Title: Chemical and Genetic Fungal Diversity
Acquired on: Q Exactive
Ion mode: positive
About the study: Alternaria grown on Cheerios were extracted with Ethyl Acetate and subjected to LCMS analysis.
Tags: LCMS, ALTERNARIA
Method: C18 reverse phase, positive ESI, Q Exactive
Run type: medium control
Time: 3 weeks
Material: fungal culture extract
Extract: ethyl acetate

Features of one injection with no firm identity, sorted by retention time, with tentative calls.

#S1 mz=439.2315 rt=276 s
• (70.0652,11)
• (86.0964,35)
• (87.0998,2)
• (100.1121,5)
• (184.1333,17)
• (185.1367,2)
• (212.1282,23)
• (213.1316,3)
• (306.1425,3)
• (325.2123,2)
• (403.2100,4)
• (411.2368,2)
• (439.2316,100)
Best ion formula, uncertain: C22H32N4NaO4+. Estimated probability 0.51.
Fragment ions: 70.0652 C4H8N+; 86.0964 C5H12N+; 100.1121 C6H14N+; 184.1333 C10H18NO2+; 212.1282 C11H18NO3+; 306.1425 C13H21N3NaO4+; 325.2123 C17H29N2O4+; 411.2368 C21H32N4NaO3+ (loss of CO); 439.2316 C22H32N4NaO4+ (precursor)

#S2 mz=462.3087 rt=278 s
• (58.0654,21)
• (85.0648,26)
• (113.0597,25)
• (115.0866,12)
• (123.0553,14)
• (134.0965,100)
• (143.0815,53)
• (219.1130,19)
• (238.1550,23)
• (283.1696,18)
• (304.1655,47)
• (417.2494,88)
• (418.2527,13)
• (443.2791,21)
Small ions: 143.0815 C6H11N2O2+, 134.0965 C9H12N+, 123.0553 C6H7N2O+, 115.0866 C5H11N2O+, 113.0597 C6H9O2+, 85.0648 C5H9O+, 58.0654 C3H8N+. Formula: undetermined. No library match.

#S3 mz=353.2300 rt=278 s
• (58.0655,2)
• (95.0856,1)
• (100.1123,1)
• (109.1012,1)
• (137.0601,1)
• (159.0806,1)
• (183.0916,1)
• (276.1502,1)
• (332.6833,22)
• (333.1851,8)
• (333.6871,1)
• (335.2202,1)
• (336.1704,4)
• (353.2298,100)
Best ion formula, uncertain: C18H34NaO5+. This scan alone may not settle the call.

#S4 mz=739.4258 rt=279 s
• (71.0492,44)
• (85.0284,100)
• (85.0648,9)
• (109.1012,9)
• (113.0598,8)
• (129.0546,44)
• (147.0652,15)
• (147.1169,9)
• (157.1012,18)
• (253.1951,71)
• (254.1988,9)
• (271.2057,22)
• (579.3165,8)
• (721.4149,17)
[M+H]+ of C39H62O13; a weak lead is CC1OC(OC2C(OC3CCC4(C)C(=CCC5C4CCC4(C)C5CC5OC6(CCC(CO)CO6)C(C)C54)C3)OC(CO)C(O)C2O)C(O)C(O)C1O or something close to it. Likely class: Steroids and steroid derivatives. Estimated probability 0.52.
Fragment ions: 71.0492 C4H7O+; 85.0284 C4H5O2+; 85.0648 C5H9O+; 109.1012 C8H13+; 113.0598 C6H9O2+; 129.0546 C6H9O3+; 147.0652 C6H11O4+; 147.1169 C11H15+; 157.1012 C12H13+; 253.1951 C19H25+; 271.2057 C19H27O+; 579.3165 C31H47O10+; 721.4149 C39H61O12+ (loss of H2O)

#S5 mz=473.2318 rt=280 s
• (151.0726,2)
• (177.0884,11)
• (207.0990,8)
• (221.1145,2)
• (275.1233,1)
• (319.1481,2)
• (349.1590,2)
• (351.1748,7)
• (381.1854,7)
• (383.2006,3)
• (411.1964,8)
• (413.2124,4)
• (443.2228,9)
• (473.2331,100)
Best ion formula, uncertain: C17H34N6NaO8+. Estimated probability 0.67.
Fragment ions: 275.1233 C11H19N2O6+; 319.1481 C11H24N2NaO7+; 349.1590 C12H26N2NaO8+; 381.1854 C14H26N6NaO5+ (loss of C3H8O3); 383.2006 C14H28N6NaO5+ (loss of C3H6O3); 411.1964 C15H28N6NaO6+ (loss of C2H6O2); 413.2124 C15H30N6NaO6+ (loss of C2H4O2); 443.2228 C16H32N6NaO7+ (loss of CH2O); 473.2331 C17H34N6NaO8+ (precursor)

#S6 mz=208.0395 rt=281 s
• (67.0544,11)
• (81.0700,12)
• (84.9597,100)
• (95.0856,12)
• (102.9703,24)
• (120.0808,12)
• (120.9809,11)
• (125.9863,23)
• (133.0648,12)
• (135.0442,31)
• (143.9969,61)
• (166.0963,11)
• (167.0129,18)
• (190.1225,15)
Formula: undetermined. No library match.

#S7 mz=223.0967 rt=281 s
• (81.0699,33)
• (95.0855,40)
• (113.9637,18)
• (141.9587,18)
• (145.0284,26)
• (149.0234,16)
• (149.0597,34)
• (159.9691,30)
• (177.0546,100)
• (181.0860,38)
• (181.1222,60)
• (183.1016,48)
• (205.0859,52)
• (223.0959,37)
[M+H]+ of C12H14O4; a weak lead is ethyl (E)-3-(4-hydroxy-3-methoxyphenyl)prop-2-enoate, CCOC(=O)C=Cc1ccc(O)c(OC)c1 or something close to it. Estimated probability 0.52.
Fragment ions: 81.0699 C6H9+; 95.0855 C7H11+; 145.0284 C9H5O2+ (loss of C3H10O2); 149.0234 C8H5O3+ (loss of C4H10O); 149.0597 C9H9O2+ (loss of C3H6O2); 177.0546 C10H9O3+ (loss of C2H6O); 181.0860 C10H13O3+ (loss of C2H2O); 205.0859 C12H13O3+ (loss of H2O); 223.0959 C12H15O4+ (precursor)
Ranked candidates for C12H14O4 [M+H]+: ethyl (E)-3-(4-hydroxy-3-methoxyphenyl)prop-2-enoate, CCOC(=O)C=Cc1ccc(O)c(OC)c1, p=0.08; 3-(4-ethoxy-3-methoxyphenyl)prop-2-enoic acid, CCOc1ccc(C=CC(=O)O)cc1OC, p=0.05; not listed, p=0.87

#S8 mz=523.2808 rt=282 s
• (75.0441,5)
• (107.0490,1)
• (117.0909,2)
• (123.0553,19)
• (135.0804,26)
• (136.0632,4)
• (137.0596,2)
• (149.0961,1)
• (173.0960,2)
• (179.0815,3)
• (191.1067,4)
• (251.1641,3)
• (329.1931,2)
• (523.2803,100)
Ion C30H39N2O6+, likely [M]+ of C30H39N2O6; structure open. Likely class: Benzene and substituted derivatives. Estimated probability 0.76.
Fragment ions: 75.0441 C3H7O2+; 107.0490 C7H7O+; 117.0909 C6H13O2+; 123.0553 C6H7N2O+; 135.0804 C9H11O+; 136.0632 C7H8N2O+•; 137.0596 C8H9O2+; 149.0961 C10H13O+; 173.0960 C12H13O+; 179.0815 C9H11N2O2+; 191.1067 C12H15O2+; 251.1641 C15H23O3+; 523.2803 C30H39N2O6+ (precursor)

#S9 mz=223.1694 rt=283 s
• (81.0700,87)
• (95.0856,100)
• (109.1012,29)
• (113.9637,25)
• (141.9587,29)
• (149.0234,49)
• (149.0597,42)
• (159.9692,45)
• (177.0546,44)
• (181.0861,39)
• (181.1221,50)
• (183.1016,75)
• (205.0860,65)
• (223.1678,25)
Ion formula C14H23O2+; adduct and structure open. Much of the strong signal is not assigned to this ion.

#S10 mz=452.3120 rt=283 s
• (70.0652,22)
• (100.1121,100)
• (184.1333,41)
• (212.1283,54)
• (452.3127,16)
Ion C24H42N3O5+, likely [M+H]+ of C24H41N3O5; structure open. Likely class: Peptidomimetics. Estimated probability 0.81.
Fragment ions: 70.0652 C4H8N+; 100.1121 C6H14N+; 184.1333 C10H18NO2+; 212.1283 C11H18NO3+; 452.3127 C24H42N3O5+ (precursor)

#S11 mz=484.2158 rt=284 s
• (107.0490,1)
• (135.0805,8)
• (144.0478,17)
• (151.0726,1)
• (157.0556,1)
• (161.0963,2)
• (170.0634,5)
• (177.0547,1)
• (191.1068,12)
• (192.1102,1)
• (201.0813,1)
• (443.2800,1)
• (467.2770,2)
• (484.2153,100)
Small ions: 135.0805 C9H11O+, 107.0490 C7H7O+. Ranked ion formulas (unconfirmed): C27H34NO5S+ (81% of fragment height). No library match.

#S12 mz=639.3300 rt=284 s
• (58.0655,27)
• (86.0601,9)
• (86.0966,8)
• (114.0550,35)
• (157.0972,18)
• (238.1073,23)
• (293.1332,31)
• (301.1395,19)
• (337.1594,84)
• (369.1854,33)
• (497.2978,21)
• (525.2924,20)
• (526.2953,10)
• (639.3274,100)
Small ions: 157.0972 C7H13N2O2+, 114.0550 C5H8NO2+, 86.0966 C5H12N+, 86.0601 C4H8NO+, 58.0655 C3H8N+. Formula: undetermined. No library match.

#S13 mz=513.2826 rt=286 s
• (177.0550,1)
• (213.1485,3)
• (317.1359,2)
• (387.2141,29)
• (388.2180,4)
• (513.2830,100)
Ion C28H42NaO7+, likely [M+Na]+ of C28H42O7; structure open. Estimated probability 0.77.
Fragment ions: 177.0550 C10H9O3+; 213.1485 C12H21O3+; 317.1359 C16H22NaO5+; 387.2141 C21H32NaO5+; 513.2830 C28H42NaO7+ (precursor)

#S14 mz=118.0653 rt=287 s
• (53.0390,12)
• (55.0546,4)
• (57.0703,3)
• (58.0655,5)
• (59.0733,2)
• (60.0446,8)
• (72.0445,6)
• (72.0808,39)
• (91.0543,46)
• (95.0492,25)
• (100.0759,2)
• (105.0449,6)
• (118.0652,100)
Best ion formula, uncertain: C8H8N+.

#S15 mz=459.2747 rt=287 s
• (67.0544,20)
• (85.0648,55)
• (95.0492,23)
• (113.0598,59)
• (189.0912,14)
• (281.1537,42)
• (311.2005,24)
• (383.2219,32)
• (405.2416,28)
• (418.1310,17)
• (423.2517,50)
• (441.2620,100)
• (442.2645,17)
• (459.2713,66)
Small ions: 113.0598 C6H9O2+, 95.0492 C6H7O+, 85.0648 C5H9O+, 67.0544 C5H7+. Formula: undetermined. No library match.

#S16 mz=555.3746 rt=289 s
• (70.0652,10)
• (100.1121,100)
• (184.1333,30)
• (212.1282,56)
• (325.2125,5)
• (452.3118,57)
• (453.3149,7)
Ion C28H51N4O7+, likely [M+H]+ of C28H50N4O7; structure open. Estimated probability 0.86.
Fragment ions: 70.0652 C4H8N+; 100.1121 C6H14N+; 184.1333 C10H18NO2+; 212.1282 C11H18NO3+; 325.2125 C17H29N2O4+; 452.3118 C24H42N3O5+

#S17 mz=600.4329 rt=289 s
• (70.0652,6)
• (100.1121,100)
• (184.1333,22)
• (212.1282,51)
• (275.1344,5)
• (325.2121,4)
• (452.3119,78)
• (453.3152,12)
Ion C30H58N5O7+, likely [M+NH4]+ of C30H54N4O7; structure open. Likely class: Carboxylic acids and derivatives. Estimated probability 0.89.
Fragment ions: 70.0652 C4H8N+; 100.1121 C6H14N+; 184.1333 C10H18NO2+; 212.1282 C11H18NO3+; 275.1344 C10H19N4O5+; 325.2121 C17H29N2O4+; 452.3119 C24H42N3O5+

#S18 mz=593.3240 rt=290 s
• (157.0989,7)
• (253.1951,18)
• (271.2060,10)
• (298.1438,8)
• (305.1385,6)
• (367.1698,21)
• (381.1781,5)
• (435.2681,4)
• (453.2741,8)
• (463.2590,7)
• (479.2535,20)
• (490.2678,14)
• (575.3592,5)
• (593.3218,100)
Formula: undetermined. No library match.

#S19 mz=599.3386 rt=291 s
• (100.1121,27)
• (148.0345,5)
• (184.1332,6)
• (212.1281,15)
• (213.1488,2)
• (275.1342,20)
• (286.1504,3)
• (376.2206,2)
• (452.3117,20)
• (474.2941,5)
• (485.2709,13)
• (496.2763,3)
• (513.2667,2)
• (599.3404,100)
Small ions: 100.1121 C6H14N+. Formula: undetermined. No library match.

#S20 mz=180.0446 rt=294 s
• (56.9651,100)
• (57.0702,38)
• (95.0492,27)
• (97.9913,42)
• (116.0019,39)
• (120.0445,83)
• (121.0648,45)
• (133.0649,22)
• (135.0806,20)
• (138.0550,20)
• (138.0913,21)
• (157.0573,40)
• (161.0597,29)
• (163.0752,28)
Likely calcium adduct ion: CaC6H10N3O+. This scan alone may not settle the call. Estimated probability 0.88.

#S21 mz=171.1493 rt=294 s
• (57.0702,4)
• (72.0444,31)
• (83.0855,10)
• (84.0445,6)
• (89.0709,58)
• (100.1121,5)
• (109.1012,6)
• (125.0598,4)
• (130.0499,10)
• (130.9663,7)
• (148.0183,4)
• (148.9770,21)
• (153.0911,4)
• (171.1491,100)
[M+H]+ of C9H18N2O; best candidate, uncertain: 3-Cyclohexyl-1,1-dimethylurea, CN(C)C(=O)NC1CCCCC1. Estimated probability 0.52.
Fragment ions: 57.0702 C4H9+; 72.0444 C3H6NO+ (loss of C6H13N); 83.0855 C6H11+ (loss of C3H8N2O); 84.0445 C4H6NO+ (loss of C5H13N); 89.0709 C3H9N2O+ (loss of C6H10); 100.1121 C6H14N+ (loss of C3H5NO); 109.1012 C8H13+ (loss of CH6N2O); 171.1491 C9H19N2O+ (precursor)
Ranked candidates for C9H18N2O [M+H]+: 3-Cyclohexyl-1,1-dimethylurea, CN(C)C(=O)NC1CCCCC1, p=0.52; not listed, p=0.48

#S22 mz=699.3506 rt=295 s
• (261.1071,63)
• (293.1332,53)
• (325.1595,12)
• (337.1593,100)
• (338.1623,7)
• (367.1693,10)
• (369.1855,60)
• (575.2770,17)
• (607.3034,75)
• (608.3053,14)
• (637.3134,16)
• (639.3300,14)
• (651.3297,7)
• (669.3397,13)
Neutral losses: CH2O to 669.3397, C2H4O2 to 639.3300. Formula: undetermined. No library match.

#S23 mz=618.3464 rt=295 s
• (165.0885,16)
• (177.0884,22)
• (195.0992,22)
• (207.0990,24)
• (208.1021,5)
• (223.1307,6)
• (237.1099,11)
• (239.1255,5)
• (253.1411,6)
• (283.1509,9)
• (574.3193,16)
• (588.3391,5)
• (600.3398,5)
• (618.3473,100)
Ion C29H49N5NaO8+, likely [M+Na]+ of C29H49N5O8; structure open. This scan alone may not settle the call. Estimated probability 0.84.
Fragment ions: 165.0885 C8H14NaO2+; 177.0884 C9H14NaO2+; 195.0992 C9H16NaO3+; 207.0990 C10H16NaO3+; 223.1307 C11H20NaO3+; 237.1099 C11H18NaO4+; 239.1255 C11H20NaO4+; 253.1411 C12H22NaO4+; 574.3193 C27H45N5NaO7+ (loss of C2H4O); 588.3391 C28H47N5NaO7+ (loss of CH2O); 618.3473 C29H49N5NaO8+ (precursor)

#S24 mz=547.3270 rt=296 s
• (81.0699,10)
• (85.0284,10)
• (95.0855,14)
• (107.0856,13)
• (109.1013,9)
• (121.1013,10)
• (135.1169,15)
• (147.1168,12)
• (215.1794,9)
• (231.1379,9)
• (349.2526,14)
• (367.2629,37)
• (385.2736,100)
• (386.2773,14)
Ion C31H47O8+, likely [M+H]+ of C31H46O8; structure open. Estimated probability 0.85.
Fragment ions: 81.0699 C6H9+; 85.0284 C4H5O2+; 95.0855 C7H11+; 107.0856 C8H11+; 109.1013 C8H13+; 121.1013 C9H13+; 135.1169 C10H15+; 147.1168 C11H15+; 215.1794 C16H23+; 231.1379 C15H19O2+; 349.2526 C25H33O+; 367.2629 C25H35O2+; 385.2736 C25H37O3+

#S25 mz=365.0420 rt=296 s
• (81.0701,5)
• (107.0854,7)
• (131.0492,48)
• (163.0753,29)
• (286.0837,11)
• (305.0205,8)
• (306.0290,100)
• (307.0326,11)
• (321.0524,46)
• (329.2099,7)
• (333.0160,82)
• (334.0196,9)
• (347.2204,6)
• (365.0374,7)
Ion C17H14ClO7+, likely [M+H]+ of C17H13ClO7; structure open. Estimated probability 0.70.
Fragment ions: 81.0701 C6H9+; 131.0492 C9H7O+; 163.0753 C10H11O2+; 286.0837 C16H14O5+•; 305.0205 C15H10ClO5+ (loss of C2H4O2); 306.0290 C15H11ClO5+•; 321.0524 C16H14ClO5+ (loss of CO2); 333.0160 C16H10ClO6+ (loss of CH4O)
Ranked candidates for C17H13ClO7 [M+H]+: COC(=O)C1=CC(=O)C=C(OC)C12Oc1c(Cl)c(C)cc(O)c1C2=O, p=0.09; COC(=O)C1=CC(=O)C=C(OC)C12Oc1cc(C)c(Cl)c(O)c1C2=O, p=0.04; not listed, p=0.87

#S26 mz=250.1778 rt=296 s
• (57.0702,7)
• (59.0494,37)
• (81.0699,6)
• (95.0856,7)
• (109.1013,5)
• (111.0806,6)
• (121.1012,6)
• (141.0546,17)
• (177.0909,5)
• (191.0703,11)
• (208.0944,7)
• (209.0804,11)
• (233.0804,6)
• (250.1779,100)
[M+Na]+ of C13H25NO2; a weak lead is 13-aminotridec-8-enoic acid, NCCCCC=CCCCCCCC(=O)O or something close to it. Likely class: Fatty Acyls. This ion alone may not settle the call. Estimated probability 0.61.
Fragment ions: 57.0702 C4H9+; 59.0494 C3H7O+; 81.0699 C6H9+; 95.0856 C7H11+; 109.1013 C8H13+; 111.0806 C7H11O+; 121.1012 C9H13+; 250.1779 C13H25NNaO2+ (precursor)

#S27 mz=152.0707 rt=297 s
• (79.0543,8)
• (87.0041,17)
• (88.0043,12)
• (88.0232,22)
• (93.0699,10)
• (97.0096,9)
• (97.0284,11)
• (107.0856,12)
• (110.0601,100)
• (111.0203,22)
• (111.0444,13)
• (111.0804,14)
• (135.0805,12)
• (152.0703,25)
Ion C8H10NO2+, likely [M+H]+ of C8H9NO2; structure open. Estimated probability 0.82.
Fragment ions: 79.0543 C6H7+ (loss of C2H3NO2); 93.0699 C7H9+ (loss of CHNO2); 97.0284 C5H5O2+ (loss of C3H5N); 110.0601 C6H8NO+ (loss of C2H2O); 111.0444 C6H7O2+ (loss of C2H3N); 152.0703 C8H10NO2+ (precursor)
Ranked candidates for C8H9NO2 [M+H]+: Acetaminophen, CC(=O)Nc1ccc(O)cc1, p=0.18; 3-Acetamidophenol, CC(=O)Nc1cccc(O)c1, p=0.08; not listed, p=0.74

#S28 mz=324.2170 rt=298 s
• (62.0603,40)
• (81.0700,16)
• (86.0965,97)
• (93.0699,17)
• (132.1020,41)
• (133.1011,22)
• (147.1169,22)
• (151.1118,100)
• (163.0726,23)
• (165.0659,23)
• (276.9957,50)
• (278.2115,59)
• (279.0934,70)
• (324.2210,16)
[M+H]+ of C18H29NO4; probably JA-L-Ile, CCC=CCC1C(=O)CCC1CC(=O)NC(C(=O)O)C(C)CC or a near isomer. Likely class: Carboxylic acids and derivatives. Estimated probability 0.84.
Fragment ions: 62.0603 C2H8NO+; 81.0700 C6H9+; 86.0965 C5H12N+; 93.0699 C7H9+; 132.1020 C6H14NO2+; 133.1011 C10H13+; 147.1169 C11H15+; 151.1118 C10H15O+; 278.2115 C17H28NO2+ (loss of CH2O2)
Ranked candidates for C18H29NO4 [M+H]+: JA-L-Ile, CCC=CCC1C(=O)CCC1CC(=O)NC(C(=O)O)C(C)CC, p=0.26; CCC=CCC1C(=O)CCC1CC(=O)NC(CC(C)C)C(=O)O, p=0.10; not listed, p=0.64

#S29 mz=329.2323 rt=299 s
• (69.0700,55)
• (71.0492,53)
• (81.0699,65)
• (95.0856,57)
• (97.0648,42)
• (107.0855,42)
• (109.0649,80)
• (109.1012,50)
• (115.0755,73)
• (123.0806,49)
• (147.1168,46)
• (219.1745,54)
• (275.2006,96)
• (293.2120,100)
Best ion formula, uncertain: C18H33O5+. Estimated probability 0.89.
Fragment ions: 69.0700 C5H9+; 71.0492 C4H7O+; 81.0699 C6H9+; 95.0856 C7H11+; 97.0648 C6H9O+; 107.0855 C8H11+; 109.0649 C7H9O+; 109.1012 C8H13+; 115.0755 C6H11O2+; 123.0806 C8H11O+; 147.1168 C11H15+; 219.1745 C15H23O+; 275.2006 C18H27O2+ (loss of 3 H2O); 293.2120 C18H29O3+ (loss of 2 H2O)
